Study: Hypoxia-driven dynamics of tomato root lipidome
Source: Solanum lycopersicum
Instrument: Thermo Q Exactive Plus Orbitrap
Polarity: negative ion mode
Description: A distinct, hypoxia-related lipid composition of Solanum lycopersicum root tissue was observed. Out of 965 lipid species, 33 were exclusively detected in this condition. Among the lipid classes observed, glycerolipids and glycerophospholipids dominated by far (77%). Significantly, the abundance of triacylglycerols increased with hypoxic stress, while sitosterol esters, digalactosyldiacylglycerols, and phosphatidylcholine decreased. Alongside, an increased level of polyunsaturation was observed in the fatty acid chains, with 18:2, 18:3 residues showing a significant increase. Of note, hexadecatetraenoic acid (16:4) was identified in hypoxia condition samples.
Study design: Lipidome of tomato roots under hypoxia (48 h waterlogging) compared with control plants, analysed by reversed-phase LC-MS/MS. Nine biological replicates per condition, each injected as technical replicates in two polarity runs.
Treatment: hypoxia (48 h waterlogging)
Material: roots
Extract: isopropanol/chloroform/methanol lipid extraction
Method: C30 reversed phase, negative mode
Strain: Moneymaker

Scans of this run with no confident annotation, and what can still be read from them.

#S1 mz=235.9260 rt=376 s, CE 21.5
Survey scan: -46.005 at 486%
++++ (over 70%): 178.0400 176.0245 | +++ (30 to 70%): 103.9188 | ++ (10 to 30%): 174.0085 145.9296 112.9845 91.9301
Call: Likely inorganic or metal-containing ion. A better scan would help confirm this.

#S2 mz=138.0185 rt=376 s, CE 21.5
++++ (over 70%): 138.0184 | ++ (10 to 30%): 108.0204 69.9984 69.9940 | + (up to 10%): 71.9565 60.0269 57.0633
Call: Likely inorganic or metal-containing ion. A better scan would help confirm this.

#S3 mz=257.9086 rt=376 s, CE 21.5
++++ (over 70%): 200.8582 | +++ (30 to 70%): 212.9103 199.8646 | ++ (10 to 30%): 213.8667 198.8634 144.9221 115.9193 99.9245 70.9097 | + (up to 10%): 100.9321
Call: Likely inorganic or metal-containing ion.

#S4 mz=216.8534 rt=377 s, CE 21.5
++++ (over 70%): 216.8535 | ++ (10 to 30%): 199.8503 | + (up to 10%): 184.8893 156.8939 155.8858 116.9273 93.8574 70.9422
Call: Likely inorganic or metal-containing ion.

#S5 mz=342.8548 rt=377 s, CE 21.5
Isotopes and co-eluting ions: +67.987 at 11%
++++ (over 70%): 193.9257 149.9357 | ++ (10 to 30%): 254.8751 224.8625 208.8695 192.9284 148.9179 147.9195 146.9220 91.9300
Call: Likely inorganic or metal-containing ion.

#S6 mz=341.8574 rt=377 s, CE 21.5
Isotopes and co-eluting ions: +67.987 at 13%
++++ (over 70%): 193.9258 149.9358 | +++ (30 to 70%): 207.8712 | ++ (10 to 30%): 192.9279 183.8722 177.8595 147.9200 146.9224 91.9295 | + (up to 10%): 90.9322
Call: Likely inorganic or metal-containing ion.

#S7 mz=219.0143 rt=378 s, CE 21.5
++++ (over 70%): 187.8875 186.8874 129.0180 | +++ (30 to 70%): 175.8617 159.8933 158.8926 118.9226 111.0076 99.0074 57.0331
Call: Likely inorganic or metal-containing ion. The spectrum may be mixed.

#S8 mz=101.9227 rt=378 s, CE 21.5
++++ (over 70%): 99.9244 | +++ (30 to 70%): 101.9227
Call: Likely inorganic or metal-containing ion. A better scan would help confirm this. The spectrum may be mixed.
